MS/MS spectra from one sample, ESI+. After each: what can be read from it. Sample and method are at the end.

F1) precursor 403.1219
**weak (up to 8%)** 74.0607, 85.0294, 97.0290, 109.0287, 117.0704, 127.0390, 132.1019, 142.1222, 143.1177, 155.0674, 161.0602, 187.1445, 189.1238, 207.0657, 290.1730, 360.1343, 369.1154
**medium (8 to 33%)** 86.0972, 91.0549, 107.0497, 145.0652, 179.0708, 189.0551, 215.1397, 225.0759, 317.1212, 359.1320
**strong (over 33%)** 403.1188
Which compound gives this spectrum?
Fragments with one fitting formula: 145.0652 C10H9O+, 117.0704 C9H9+, 109.0287 C6H5O2+, 107.0497 C7H7O+, 97.0290 C5H5O2+, 91.0549 C7H7+, 86.0972 C5H12N+, 85.0294 C4H5O2+, 74.0607 C3H8NO+. Observed at 8.1 min.

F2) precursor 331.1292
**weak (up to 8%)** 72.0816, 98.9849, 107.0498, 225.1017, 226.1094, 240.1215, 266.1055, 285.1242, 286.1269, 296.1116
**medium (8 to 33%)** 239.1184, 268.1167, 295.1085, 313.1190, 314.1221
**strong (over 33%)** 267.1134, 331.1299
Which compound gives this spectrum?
Best ion formula, uncertain: C17H19N2O5+. A better scan would help confirm this. Observed at 8.1 min.
Assigned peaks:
  72.0816 = C4H10N+
  107.0498 = C7H7O+
  239.1184 = C15H15N2O+ (C2H4O4 lost)
  267.1134 = C16H15N2O2+ (CH2O2 + H2O lost)
  285.1242 = C16H17N2O3+ (CH2O2 lost)
  295.1085 = C17H15N2O3+ (2 H2O lost)
  331.1299 = C17H19N2O5+ (precursor)

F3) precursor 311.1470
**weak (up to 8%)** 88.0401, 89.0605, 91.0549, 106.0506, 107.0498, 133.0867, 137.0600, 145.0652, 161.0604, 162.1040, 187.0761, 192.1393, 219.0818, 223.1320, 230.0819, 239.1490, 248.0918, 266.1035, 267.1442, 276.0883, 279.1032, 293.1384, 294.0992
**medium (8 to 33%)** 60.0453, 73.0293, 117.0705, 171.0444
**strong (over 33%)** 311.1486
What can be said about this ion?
Best ion formula, uncertain: C14H24NaO6+. This ion alone may not settle the call. Observed at 8.1 min.
Assigned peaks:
  73.0293 = C3H5O2+
  89.0605 = C4H9O2+
  91.0549 = C7H7+
  107.0498 = C7H7O+
  117.0705 = C9H9+ (C5H15NaO6 lost)
  133.0867 = C6H13O3+ (C8H11NaO3 lost)
  137.0600 = C8H9O2+ (C6H15NaO4 lost)
  145.0652 = C10H9O+ (C4H15NaO5 lost)
  161.0604 = C10H9O2+ (C4H15NaO4 lost)
  162.1040 = C11H14O+•
  187.0761 = C12H11O2+ (C2H13NaO4 lost)
  223.1320 = C11H20NaO3+ (C3H4O3 lost)
  293.1384 = C14H22NaO5+ (H2O lost)
  311.1486 = C14H24NaO6+ (precursor)

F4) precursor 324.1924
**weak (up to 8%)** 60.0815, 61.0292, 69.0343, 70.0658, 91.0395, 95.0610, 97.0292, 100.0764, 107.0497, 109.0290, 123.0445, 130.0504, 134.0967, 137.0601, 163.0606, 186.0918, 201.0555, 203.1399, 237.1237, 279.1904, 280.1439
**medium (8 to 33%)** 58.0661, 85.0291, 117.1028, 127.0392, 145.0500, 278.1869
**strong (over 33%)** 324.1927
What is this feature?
Losses from the precursor: CH2O2 to 278.1869. Fragments with one fitting formula: 134.0967 C9H12N+, 130.0504 C5H8NO3+, 127.0392 C6H7O3+, 123.0445 C7H7O2+, 117.1028 C5H13N2O+, 109.0290 C6H5O2+, 107.0497 C7H7O+, 100.0764 C5H10NO+, 97.0292 C5H5O2+, 95.0610 C5H7N2+, 91.0395 C3H7O3+, 85.0291 C4H5O2+, 70.0658 C4H8N+, 69.0343 C4H5O+, 61.0292 C2H5O2+, 60.0815 C3H10N+. Observed at 8.1 min.

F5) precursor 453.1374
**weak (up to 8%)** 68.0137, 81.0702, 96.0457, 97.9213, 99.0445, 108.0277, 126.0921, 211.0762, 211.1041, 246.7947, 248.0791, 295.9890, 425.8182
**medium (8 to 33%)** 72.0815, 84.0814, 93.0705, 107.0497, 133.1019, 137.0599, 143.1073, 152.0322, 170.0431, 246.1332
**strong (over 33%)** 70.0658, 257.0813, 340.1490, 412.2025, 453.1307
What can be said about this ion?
Fragments with one fitting formula: 143.1073 C8H15O2+, 133.1019 C10H13+, 126.0921 C7H12NO+, 107.0497 C7H7O+, 99.0445 C5H7O2+, 93.0705 C7H9+, 84.0814 C5H10N+, 81.0702 C6H9+, 72.0815 C4H10N+, 70.0658 C4H8N+, 68.0137 C3H2NO+. Observed at 8.1 min.

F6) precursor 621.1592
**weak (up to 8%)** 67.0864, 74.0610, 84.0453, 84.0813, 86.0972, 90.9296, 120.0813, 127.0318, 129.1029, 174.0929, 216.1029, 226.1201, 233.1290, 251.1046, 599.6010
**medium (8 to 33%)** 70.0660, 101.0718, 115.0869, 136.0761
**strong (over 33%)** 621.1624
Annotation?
Fragments with one fitting formula: 136.0761 C8H10NO+, 115.0869 C5H11N2O+, 101.0718 C4H9N2O+, 86.0972 C5H12N+, 84.0813 C5H10N+, 84.0453 C4H6NO+, 70.0660 C4H8N+. Observed at 8.1 min.

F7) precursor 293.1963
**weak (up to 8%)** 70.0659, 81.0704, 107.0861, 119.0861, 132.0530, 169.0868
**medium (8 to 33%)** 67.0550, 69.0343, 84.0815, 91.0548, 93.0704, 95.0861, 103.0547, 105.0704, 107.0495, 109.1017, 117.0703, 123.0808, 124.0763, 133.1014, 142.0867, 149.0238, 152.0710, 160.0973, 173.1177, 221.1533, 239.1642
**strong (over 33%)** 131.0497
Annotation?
Fragments with one fitting formula: 152.0710 C8H10NO2+, 142.0867 C7H12NO2+, 124.0763 C7H10NO+, 93.0704 C7H9+, 91.0548 C7H7+, 84.0815 C5H10N+, 81.0704 C6H9+, 70.0659 C4H8N+, 69.0343 C4H5O+, 67.0550 C5H7+. Observed at 8.1 min.

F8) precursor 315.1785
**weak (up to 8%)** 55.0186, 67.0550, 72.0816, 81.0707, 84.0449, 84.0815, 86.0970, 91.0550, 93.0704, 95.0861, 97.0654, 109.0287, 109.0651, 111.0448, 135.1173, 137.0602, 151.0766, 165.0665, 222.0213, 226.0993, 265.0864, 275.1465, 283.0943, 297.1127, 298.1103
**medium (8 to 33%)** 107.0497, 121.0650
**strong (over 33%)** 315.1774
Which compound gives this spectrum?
Candidate ion formulas, none certain: C12H23N6O4+ 0.15. Fragments with one fitting formula: 165.0665 C8H9N2O2+, 135.1173 C10H15+, 121.0650 C8H9O+, 111.0448 C6H7O2+, 109.0651 C7H9O+, 109.0287 C6H5O2+, 107.0497 C7H7O+, 97.0654 C6H9O+, 95.0861 C7H11+, 93.0704 C7H9+, 91.0550 C7H7+, 86.0970 C5H12N+, 84.0815 C5H10N+, 84.0449 C4H6NO+, 81.0707 C6H9+, 72.0816 C4H10N+, 67.0550 C5H7+, 55.0186 C3H3O+. Observed at 8.1 min.

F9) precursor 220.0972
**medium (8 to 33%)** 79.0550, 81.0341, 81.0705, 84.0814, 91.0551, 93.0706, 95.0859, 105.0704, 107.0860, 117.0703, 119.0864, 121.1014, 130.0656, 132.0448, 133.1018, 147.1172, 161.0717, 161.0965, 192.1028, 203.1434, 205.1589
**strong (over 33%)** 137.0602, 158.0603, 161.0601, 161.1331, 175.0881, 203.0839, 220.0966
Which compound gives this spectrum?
Best ion formula, uncertain: C12H14NO3+. This spectrum alone may not be enough to confirm it. Observed at 8.1 min.
Assigned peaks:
  79.0550 = C6H7+ (C6H7NO3 lost)
  81.0341 = C5H5O+ (C7H9NO2 lost)
  81.0705 = C6H9+ (C6H5NO3 lost)
  84.0814 = C5H10N+ (C7H4O3 lost)
  91.0551 = C7H7+ (C5H7NO3 lost)
  93.0706 = C7H9+ (C5H5NO3 lost)
  95.0859 = C7H11+ (C5H3NO3 lost)
  105.0704 = C8H9+ (C4H5NO3 lost)
  107.0860 = C8H11+ (C4H3NO3 lost)
  117.0703 = C9H9+ (C3H5NO3 lost)
  119.0864 = C9H11+ (C3H3NO3 lost)
  121.1014 = C9H13+ (C3HNO3 lost)
  130.0656 = C9H8N+ (C3H6O3 lost)
  132.0448 = C8H6NO+ (C4H8O2 lost)
  133.1018 = C10H13+ (C2HNO3 lost)
  137.0602 = C8H9O2+ (C4H5NO lost)
  158.0603 = C10H8NO+ (C2H6O2 lost)
  161.0601 = C10H9O2+ (C2H5NO lost)
  161.0965 = C11H13O+ (CHNO2 lost)
  192.1028 = C11H14NO2+ (CO lost)
  220.0966 = C12H14NO3+ (precursor)

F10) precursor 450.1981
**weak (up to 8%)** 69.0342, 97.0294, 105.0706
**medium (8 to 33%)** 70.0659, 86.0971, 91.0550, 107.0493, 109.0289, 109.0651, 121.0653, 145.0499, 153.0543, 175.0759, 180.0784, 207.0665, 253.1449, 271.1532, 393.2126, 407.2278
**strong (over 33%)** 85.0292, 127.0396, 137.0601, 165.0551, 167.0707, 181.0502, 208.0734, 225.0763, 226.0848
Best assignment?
Fragments with one fitting formula: 127.0396 C6H7O3+, 121.0653 C8H9O+, 109.0651 C7H9O+, 109.0289 C6H5O2+, 107.0493 C7H7O+, 105.0706 C8H9+, 97.0294 C5H5O2+, 91.0550 C7H7+, 86.0971 C5H12N+, 85.0292 C4H5O2+, 70.0659 C4H8N+, 69.0342 C4H5O+. Observed at 8.1 min.

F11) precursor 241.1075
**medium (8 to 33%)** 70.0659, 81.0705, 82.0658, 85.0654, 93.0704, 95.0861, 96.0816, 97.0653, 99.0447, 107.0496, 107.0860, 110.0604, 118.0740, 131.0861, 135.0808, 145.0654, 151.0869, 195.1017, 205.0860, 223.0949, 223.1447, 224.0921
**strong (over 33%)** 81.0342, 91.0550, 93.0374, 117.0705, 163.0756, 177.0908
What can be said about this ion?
Losses from the precursor: 2 H2O to 205.0860, CH2O2 to 195.1017, CH2O2 + H2O to 177.0908. Fragments with one fitting formula: 135.0808 C9H11O+, 131.0861 C10H11+, 117.0705 C9H9+, 110.0604 C6H8NO+, 107.0860 C8H11+, 107.0496 C7H7O+, 99.0447 C5H7O2+, 97.0653 C6H9O+, 96.0816 C6H10N+, 95.0861 C7H11+, 93.0704 C7H9+, 91.0550 C7H7+, 85.0654 C5H9O+, 82.0658 C5H8N+, 81.0705 C6H9+, 81.0342 C5H5O+, 70.0659 C4H8N+. Observed at 8.1 min.

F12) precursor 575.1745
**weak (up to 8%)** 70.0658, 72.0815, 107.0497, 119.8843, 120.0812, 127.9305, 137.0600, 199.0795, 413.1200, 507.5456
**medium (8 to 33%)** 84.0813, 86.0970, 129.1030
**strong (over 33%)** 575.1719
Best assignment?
Fragments with one fitting formula: 129.1030 C6H13N2O+, 120.0812 C8H10N+, 107.0497 C7H7O+, 86.0970 C5H12N+, 84.0813 C5H10N+, 72.0815 C4H10N+, 70.0658 C4H8N+. Observed at 8.1 min.

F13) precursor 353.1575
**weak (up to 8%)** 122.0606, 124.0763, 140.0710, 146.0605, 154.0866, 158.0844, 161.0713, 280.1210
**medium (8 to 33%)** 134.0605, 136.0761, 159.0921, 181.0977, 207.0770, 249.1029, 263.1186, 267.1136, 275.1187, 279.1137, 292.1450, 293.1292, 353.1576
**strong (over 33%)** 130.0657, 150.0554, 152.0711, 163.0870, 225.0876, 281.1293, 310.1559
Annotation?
The ion is C16H26NaO7+. This ion alone may not settle the call. Some main peaks are unassigned, so the spectrum may be mixed. Observed at 8.1 min.

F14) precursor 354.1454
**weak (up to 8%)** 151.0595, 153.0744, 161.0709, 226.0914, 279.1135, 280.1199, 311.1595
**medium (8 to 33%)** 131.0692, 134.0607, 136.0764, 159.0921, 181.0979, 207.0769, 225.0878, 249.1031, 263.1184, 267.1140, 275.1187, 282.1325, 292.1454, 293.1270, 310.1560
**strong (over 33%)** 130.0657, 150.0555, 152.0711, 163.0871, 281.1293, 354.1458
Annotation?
Likely formula C19H19N3O4 ([M+H]+, ion C19H20N3O4+). Observed at 8.1 min.
Assigned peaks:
  130.0657 = C9H8N+
  134.0607 = C8H8NO+
  136.0764 = C8H10NO+
  150.0555 = C8H8NO2+
  152.0711 = C8H10NO2+
  159.0921 = C10H11N2+ (C9H9NO4 lost)
  161.0709 = C9H9N2O+ (C10H11NO3 lost)
  163.0871 = C9H11N2O+ (C10H9NO3 lost)
  181.0979 = C9H13N2O2+ (C10H7NO2 lost)
  207.0769 = C10H11N2O3+ (C9H9NO lost)
  225.0878 = C10H13N2O4+ (C9H7N lost)
  249.1031 = C16H13N2O+ (C3H7NO3 lost)
  263.1184 = C17H15N2O+ (C2H5NO3 lost)
  267.1140 = C16H15N2O2+ (C3H5NO2 lost)
  275.1187 = C18H15N2O+ (CH5NO3 lost)
  279.1135 = C17H15N2O2+ (C2H5NO2 lost)
  281.1293 = C17H17N2O2+ (C2H3NO2 lost)
  292.1454 = C18H18N3O+ (CH2O3 lost)
  310.1560 = C18H20N3O2+ (CO2 lost)
  354.1458 = C19H20N3O4+ (precursor)
Chance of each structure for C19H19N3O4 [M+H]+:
  Cc1ncc(CO)c(C2NC(C(=O)O)Cc3c2[nH]c2ccccc32)c1O: 46%
  Cc1ncc(CO)c(C=NC(Cc2c[nH]c3ccccc23)C(=O)O)c1O: 9%
  O=C(O)C1=CC(=CC=NC(Cc2c[nH]c3ccccc23)C(=O)O)CCN1: 3%
  something else: 42%

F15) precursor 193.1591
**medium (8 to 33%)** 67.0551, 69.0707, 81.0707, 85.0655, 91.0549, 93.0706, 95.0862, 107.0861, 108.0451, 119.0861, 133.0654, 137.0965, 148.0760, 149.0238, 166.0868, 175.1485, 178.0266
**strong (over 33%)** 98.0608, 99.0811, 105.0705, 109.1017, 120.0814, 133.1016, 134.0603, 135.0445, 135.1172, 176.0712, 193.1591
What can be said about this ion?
Losses from the precursor: H2O to 175.1485, C4H8 to 137.0965. Fragments with one fitting formula: 137.0965 C9H13O+, 135.1172 C10H15+, 133.1016 C10H13+, 120.0814 C8H10N+, 119.0861 C9H11+, 109.1017 C8H13+, 107.0861 C8H11+, 105.0705 C8H9+, 99.0811 C6H11O+, 95.0862 C7H11+, 93.0706 C7H9+, 91.0549 C7H7+, 85.0655 C5H9O+, 81.0707 C6H9+, 69.0707 C5H9+, 67.0551 C5H7+. Observed at 8.1 min.

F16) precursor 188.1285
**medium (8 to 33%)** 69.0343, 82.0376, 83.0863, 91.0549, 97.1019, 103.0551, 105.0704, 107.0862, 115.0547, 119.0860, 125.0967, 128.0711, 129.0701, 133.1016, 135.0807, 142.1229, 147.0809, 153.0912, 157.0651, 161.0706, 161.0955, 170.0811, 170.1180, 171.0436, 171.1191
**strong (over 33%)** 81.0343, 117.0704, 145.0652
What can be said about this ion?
The ion is C9H18NO3+. Observed at 8.1 min.
Assigned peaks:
  69.0343 = C4H5O+ (C5H13NO2 lost)
  81.0343 = C5H5O+ (C4H13NO2 lost)
  83.0863 = C6H11+ (C3H7NO3 lost)
  91.0549 = C7H7+ (C2H11NO3 lost)
  97.1019 = C7H13+ (C2H5NO3 lost)
  103.0551 = C8H7+ (CH11NO3 lost)
  105.0704 = C8H9+ (CH9NO3 lost)
  107.0862 = C8H11+ (CH7NO3 lost)
  117.0704 = C9H9+ (H9NO3 lost)
  125.0967 = C8H13O+ (CH5NO2 lost)
  128.0711 = C6H10NO2+ (C3H8O lost)
  135.0807 = C9H11O+ (2 H2O + NH3 lost)
  142.1229 = C8H16NO+ (CH2O2 lost)
  153.0912 = C9H13O2+ (H2O + NH3 lost)
  170.1180 = C9H16NO2+ (H2O lost)

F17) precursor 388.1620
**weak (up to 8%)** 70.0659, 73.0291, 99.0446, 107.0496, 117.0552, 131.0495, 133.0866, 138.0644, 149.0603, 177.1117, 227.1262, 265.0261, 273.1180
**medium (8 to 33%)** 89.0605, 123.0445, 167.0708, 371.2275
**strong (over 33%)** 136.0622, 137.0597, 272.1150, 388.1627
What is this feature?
Fragments with one fitting formula: 136.0622 C5H6N5+, 123.0445 C7H7O2+, 107.0496 C7H7O+, 89.0605 C4H9O2+. Observed at 8.1 min.

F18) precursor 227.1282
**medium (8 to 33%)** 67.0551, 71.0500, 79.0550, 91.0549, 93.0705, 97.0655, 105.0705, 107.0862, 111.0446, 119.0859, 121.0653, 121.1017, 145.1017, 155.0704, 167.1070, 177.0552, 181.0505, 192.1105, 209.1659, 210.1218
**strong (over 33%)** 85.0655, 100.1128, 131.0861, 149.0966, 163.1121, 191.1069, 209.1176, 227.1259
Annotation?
Likely 12-hydroxyjasmonic acid, O=C(O)CC1CCC(=O)C1CC=CCCO (C12H18O4, [M+H]+). Likely class: Fatty Acyls. Observed at 8.1 min.
Assigned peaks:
  67.0551 = C5H7+ (C7H12O4 lost)
  71.0500 = C4H7O+ (*C=CCCO)
  79.0550 = C6H7+ (C6H12O4 lost)
  85.0655 = C5H9O+ (*CC=CCCO)
  91.0549 = C7H7+ (C5H12O4 lost)
  93.0705 = C7H9+ (C5H10O4 lost)
  97.0655 = C6H9O+ (C6H10O3 lost)
  105.0705 = C8H9+ (C4H10O4 lost)
  107.0862 = C8H11+ (C4H8O4 lost)
  111.0446 = C6H7O2+ (C6H12O2 lost)
  119.0859 = C9H11+ (C3H8O4 lost)
  121.0653 = C8H9O+ (C4H10O3 lost)
  121.1017 = C9H13+ (C3H6O4 lost)
  131.0861 = C10H11+ (C2H8O4 lost)
  145.1017 = C11H13+ (CH6O4 lost)
  149.0966 = C10H13O+ (C2H6O3 lost)
  155.0704 = C8H11O3+ (*CC1C(=O)CCC1CC(=O)O)
  163.1121 = C11H15O+ (CH2O2 + H2O lost)
  167.1070 = C10H15O2+ (*C1CCC(=O)C1CC=CCCO)
  191.1069 = C12H15O2+ (2 H2O lost)
  209.1176 = C12H17O3+ (H2O lost)
Chance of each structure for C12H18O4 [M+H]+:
  12-hydroxyjasmonic acid, O=C(O)CC1CCC(=O)C1CC=CCCO: 86%
  5-[2-(5-acetyloxolan-2-yl)ethyl]oxolan-2-one, CC(=O)C1CCC(CCC2CCC(=O)O2)O1: 3%
  something else: 11%

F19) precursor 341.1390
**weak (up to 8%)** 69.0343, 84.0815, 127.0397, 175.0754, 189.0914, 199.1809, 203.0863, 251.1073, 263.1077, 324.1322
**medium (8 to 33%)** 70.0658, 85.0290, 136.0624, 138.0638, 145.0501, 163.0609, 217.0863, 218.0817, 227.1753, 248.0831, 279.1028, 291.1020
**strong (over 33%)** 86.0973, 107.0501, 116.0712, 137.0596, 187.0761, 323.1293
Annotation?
Losses from the precursor: H2O to 323.1293. Fragments with one fitting formula: 163.0609 C6H11O5+, 145.0501 C6H9O4+, 136.0624 C5H6N5+, 127.0397 C6H7O3+, 116.0712 C5H10NO2+, 107.0501 C7H7O+, 86.0973 C5H12N+, 85.0290 C4H5O2+, 84.0815 C5H10N+, 70.0658 C4H8N+, 69.0343 C4H5O+. Observed at 8.1 min.

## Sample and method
Source: Cyrtopodium glutiniferum
Instrument: Q Exactive Plus
Preparation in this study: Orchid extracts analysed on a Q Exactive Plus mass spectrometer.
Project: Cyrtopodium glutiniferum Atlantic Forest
